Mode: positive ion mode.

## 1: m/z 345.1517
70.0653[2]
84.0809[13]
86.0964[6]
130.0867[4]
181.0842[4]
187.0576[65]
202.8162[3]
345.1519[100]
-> Low-mass fragments fit 130.0867 C6H12NO2+, 86.0964 C5H12N+, 84.0809 C5H10N+. Eluted at 103 s.

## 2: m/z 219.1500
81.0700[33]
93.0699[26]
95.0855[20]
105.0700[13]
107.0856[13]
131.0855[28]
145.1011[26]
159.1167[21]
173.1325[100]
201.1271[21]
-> Tentative formulas, best first: C13H19N2O+ (81% of fragment height). Low-mass fragments fit 173.1325 C13H17+, 159.1167 C12H15+, 145.1011 C11H13+, 131.0855 C10H11+, 107.0856 C8H11+, 105.0700 C8H9+, 95.0855 C7H11+, 93.0699 C7H9+, 81.0700 C6H9+. Eluted at 231 s.

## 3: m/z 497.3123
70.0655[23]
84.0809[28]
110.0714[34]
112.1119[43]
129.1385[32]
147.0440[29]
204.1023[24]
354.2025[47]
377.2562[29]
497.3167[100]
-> Low-mass fragments fit 129.1385 C7H17N2+, 112.1119 C7H14N+, 84.0809 C5H10N+, 70.0655 C4H8N+. Eluted at 136 s.

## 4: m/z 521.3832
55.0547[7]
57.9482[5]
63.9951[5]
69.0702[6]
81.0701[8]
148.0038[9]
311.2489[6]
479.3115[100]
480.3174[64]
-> Low-mass fragments fit 81.0701 C6H9+, 69.0702 C5H9+, 55.0547 C4H7+. Eluted at 422 s.

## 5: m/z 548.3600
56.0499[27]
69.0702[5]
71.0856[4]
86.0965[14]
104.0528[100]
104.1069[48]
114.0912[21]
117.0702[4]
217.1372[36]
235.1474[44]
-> Low-mass fragments fit 114.0912 C6H12NO+, 104.1069 C5H14NO+, 86.0965 C5H12N+, 69.0702 C5H9+, 56.0499 C3H6N+. Eluted at 410 s.

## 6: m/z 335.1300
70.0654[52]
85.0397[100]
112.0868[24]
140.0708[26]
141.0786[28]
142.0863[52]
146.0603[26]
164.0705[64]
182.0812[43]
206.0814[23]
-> Low-mass fragments fit 112.0868 C5H10N3+, 85.0397 C3H5N2O+, 70.0654 C4H8N+. Eluted at 170 s.

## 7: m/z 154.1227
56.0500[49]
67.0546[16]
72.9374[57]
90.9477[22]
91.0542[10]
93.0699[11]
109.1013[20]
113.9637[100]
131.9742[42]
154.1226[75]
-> The ion is C9H16NO+. Much of the strong signal is not assigned to this ion. Eluted at 160 s.

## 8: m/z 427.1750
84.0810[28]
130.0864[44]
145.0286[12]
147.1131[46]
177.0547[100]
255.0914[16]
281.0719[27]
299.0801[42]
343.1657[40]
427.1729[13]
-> Tentative formulas, best first: C17H27N6O5S+ (86% of fragment height). Low-mass fragments fit 147.1131 C6H15N2O2+, 130.0864 C6H12NO2+, 84.0810 C5H10N+. Eluted at 114 s.

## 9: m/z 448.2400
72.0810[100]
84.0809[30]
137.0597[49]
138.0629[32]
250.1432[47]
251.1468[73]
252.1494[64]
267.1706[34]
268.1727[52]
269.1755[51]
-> Low-mass fragments fit 84.0809 C5H10N+, 72.0810 C4H10N+. Eluted at 203 s.

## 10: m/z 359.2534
70.0655[10] = C4H8N+
72.0811[12] = C4H10N+
84.0809[57] = C5H10N+
86.0965[28] = C5H12N+
116.0707[8] = C5H10NO2+
130.0862[29] = C6H12NO2+
172.1332[9] = C9H18NO2+ loss of C9H17NO3
256.1911[10] = C14H26NO3+ loss of C4H9NO2
301.2117[100] = C15H29N2O4+ loss of C3H6O
359.2535[20] = C18H35N2O5+ precursor
-> Likely formula C18H34N2O5 ([M+H]+, ion C18H35N2O5+). (p = 0.85). Eluted at 137 s.

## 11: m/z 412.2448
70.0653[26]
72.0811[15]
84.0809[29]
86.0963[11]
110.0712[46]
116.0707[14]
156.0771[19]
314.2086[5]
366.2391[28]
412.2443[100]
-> Tentative formulas, best first: C20H34N3O6+ (90% of fragment height). If right, neutral C20H33N3O6, [M+H]+. Under C20H34N3O6+: fragment formulas: 366.2391 C19H32N3O4+, 156.0771 C6H10N3O2+, 116.0707 C5H10NO2+, 110.0712 C5H8N3+, 86.0963 C5H12N+, 84.0809 C5H10N+, 72.0811 C4H10N+, 70.0653 C4H8N+. Mass differences fit CH2O2 to 366.2391. Eluted at 147 s.

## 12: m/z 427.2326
72.0810[11] = C4H10N+
81.0698[10] = C6H9+
95.0856[15] = C7H11+
107.0853[14] = C8H11+
109.1012[11] = C8H13+
121.1014[10] = C9H13+
123.1171[9] = C9H15+
149.0959[16] = C10H13O+
159.0917[100] = C10H11N2+
187.0860[16] = C11H11N2O+
-> Tentative composition C23H31N4O4+. A better scan would help confirm this. (p = 0.76). Eluted at 337 s.

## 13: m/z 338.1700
72.0812[8] = C4H10N+
84.0810[23] = C5H10N+
136.0506[100] = C6H6N3O+
144.1380[12] = C8H18NO+ loss of C8H6N2O4
160.1120[21] = C11H14N+ loss of C5H10N2O5
178.1227[72] = C11H16NO+ loss of C5H8N2O4
179.1259[8]
225.1211[8]
302.1486[11] = C16H20N3O3+ loss of 2 H2O
338.1655[10]
-> Tentative composition C16H24N3O5+. (p = 0.61). Eluted at 163 s.

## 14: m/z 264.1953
57.0703[11] = C4H9+
67.0546[15] = C5H7+ loss of C11H19NO2
81.0701[24] = C6H9+ loss of C10H17NO2
95.0854[23] = C7H11+ loss of C9H15NO2
109.1012[15] = C8H13+ loss of C8H13NO2
133.1012[14] = C10H13+ loss of C6H13NO2
137.0471[31] = C7H7NO2+•
152.0705[100] = C8H10NO2+ loss of C8H16
245.2263[13]
264.1956[87] = C16H26NO2+ precursor
-> Likely formula C16H25NO2 ([M+H]+, ion C16H26NO2+). (p = 0.82). Eluted at 431 s.
Possible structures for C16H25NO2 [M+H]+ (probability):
2-ethylhexyl 4-(methylamino)benzoate, CCCCC(CC)COC(=O)c1ccc(NC)cc1 0.36
octan-2-yl 4-(methylamino)benzoate, CCCCCCC(C)OC(=O)c1ccc(NC)cc1 0.05
octyl 4-(methylamino)benzoate, CCCCCCCCOC(=O)c1ccc(NC)cc1 (in silico) 0.03
other 0.56

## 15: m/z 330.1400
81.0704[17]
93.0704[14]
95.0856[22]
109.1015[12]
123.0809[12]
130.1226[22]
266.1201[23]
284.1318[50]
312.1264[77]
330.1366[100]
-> Low-mass fragments fit 130.1226 C7H16NO+, 123.0809 C8H11O+, 109.1015 C8H13+, 95.0856 C7H11+, 93.0704 C7H9+, 81.0704 C6H9+. Eluted at 245 s.

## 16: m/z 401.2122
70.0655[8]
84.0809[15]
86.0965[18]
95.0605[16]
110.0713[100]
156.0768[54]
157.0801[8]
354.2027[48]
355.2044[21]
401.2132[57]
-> Low-mass fragments fit 156.0768 C6H10N3O2+, 110.0713 C5H8N3+, 95.0605 C5H7N2+, 86.0965 C5H12N+, 84.0809 C5H10N+, 70.0655 C4H8N+. Eluted at 125 s.

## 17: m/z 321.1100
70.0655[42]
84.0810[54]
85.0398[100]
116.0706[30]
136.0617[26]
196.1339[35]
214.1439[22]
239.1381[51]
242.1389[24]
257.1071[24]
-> Low-mass fragments fit 136.0617 C5H6N5+, 116.0706 C5H10NO2+, 85.0398 C3H5N2O+, 84.0810 C5H10N+, 70.0655 C4H8N+. Eluted at 140 s.

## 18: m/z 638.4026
69.0338[7] = C4H5O+
95.0854[11] = C7H11+
97.1015[7] = C7H13+
133.1010[7] = C10H13+
134.0598[100] = C8H8NO+
152.0706[78] = C8H10NO2+
212.7762[8]
382.4664[8]
410.7466[7]
571.6601[7]
-> Tentative composition C38H56NO7+. Class: Prenol lipids. (p = 0.90). Eluted at 304 s.
Possible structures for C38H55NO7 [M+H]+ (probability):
CNc1ccccc1C(=O)OC1CC2(C)C(O)CC3(C)C(C(=O)CC4C5(C)CCC(O)C(C)(CO)C5CCC43C)C2CC1(C)C=O 0.21
CNc1ccccc1C(=O)OC1CC2(C)C(O)CC3(C)C4(C)CCC5C(C)(CO)C(O)CCC5(C)C4CC4OC43C2CC1(C)C=O 0.10
other 0.69

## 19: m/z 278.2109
58.0656[14] = C3H8N+
84.0809[6] = C5H10N+ loss of C12H18O2
91.0542[61] = C7H7+ loss of C10H21NO2
95.0860[4] = C7H11+ loss of C10H17NO2
105.0698[2] = C8H9+ loss of C9H19NO2
119.0855[3] = C9H11+ loss of C8H17NO2
120.0807[5] = C8H10N+ loss of C9H18O2
121.1011[4] = C9H13+ loss of C8H15NO2
186.1488[28] = C10H20NO2+ loss of C7H8
278.2111[100] = C17H28NO2+ precursor
-> Likely formula C17H28NO2 ([M]+, ion C17H28NO2+). (p = 0.86). Eluted at 188 s.
Possible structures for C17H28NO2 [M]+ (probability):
C[N+](C)(CCCCCCCC(=O)O)Cc1ccccc1 (in silico) 0.24
other 0.76

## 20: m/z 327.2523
71.0858[49] = C5H11+
81.0700[51] = C6H9+
93.0697[39] = C7H9+
95.0854[39] = C7H11+
99.0806[48] = C6H11O+
125.0962[37] = C8H13O+
141.1275[63] = C9H17O+ loss of C10H18O3
159.0918[100]
277.2158[78] = C18H29O2+ loss of CH6O2
295.2267[88] = C18H31O3+ loss of CH4O
-> The ion is C19H35O4+. This ion alone may not settle the call. (p = 0.97). Eluted at 336 s.

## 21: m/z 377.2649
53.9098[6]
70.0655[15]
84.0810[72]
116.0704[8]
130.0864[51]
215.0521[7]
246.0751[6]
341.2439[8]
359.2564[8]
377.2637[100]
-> Tentative formulas, best first: C18H37N2O6+ (62% of fragment height). If right, neutral C18H36N2O6, [M+H]+. Under C18H37N2O6+: main product ions: 341.2439 C18H33N2O4+, 130.0864 C6H12NO2+, 116.0704 C5H10NO2+, 84.0810 C5H10N+, 70.0655 C4H8N+. Mass differences fit 2 H2O to 341.2439. Eluted at 116 s.

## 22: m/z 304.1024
84.0810[25] = C5H10N+
110.0601[26] = C6H8NO+ loss of C6H10O7
111.0440[32] = C6H7O2+ loss of C6H11NO6
128.0706[56] = C6H10NO2+ loss of C6H8O6
134.0448[33] = C4H8NO4+ loss of C8H10O4
162.0549[51] = C9H8NO2+ loss of C3H10O6
215.1279[100]
244.0813[33] = C10H14NO6+ loss of C2H4O2
262.0921[51] = C10H16NO7+ loss of C2H2O
286.2012[24]
-> Tentative composition C12H18NO8+. (p = 0.81). Eluted at 162 s.

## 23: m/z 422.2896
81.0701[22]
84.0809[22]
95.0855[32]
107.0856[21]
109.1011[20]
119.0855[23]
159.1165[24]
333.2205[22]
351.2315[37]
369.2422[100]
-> Tentative formulas, best first: C24H40NO5+ (92% of fragment height). Under C24H40NO5+: peaks explained: 369.2422 C24H33O3+, 351.2315 C24H31O2+, 333.2205 C24H29O+, 159.1165 C12H15+, 119.0855 C9H11+, 109.1011 C8H13+, 107.0856 C8H11+, 95.0855 C7H11+, 81.0701 C6H9+. Eluted at 247 s.

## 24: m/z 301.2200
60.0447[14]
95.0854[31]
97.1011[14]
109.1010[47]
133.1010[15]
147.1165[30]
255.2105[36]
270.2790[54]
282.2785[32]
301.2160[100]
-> Low-mass fragments fit 109.1010 C8H13+, 97.1011 C7H13+, 95.0854 C7H11+, 60.0447 C2H6NO+. Eluted at 378 s.

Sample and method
Species: Mus musculus
Instrument: Q Exactive
Preparation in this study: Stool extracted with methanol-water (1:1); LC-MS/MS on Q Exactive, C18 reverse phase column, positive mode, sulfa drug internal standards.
Sleep: sleep deprivation
Extract: methanol-water (1:1)
Time: post stress
Latitude and longitude as deposited: 42.06 N, 87.67 W
Material: stool
Method: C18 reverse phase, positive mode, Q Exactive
Treatment: BBS (control)
Strain: C57BL/6N
Data set: ONR Primary - Stool
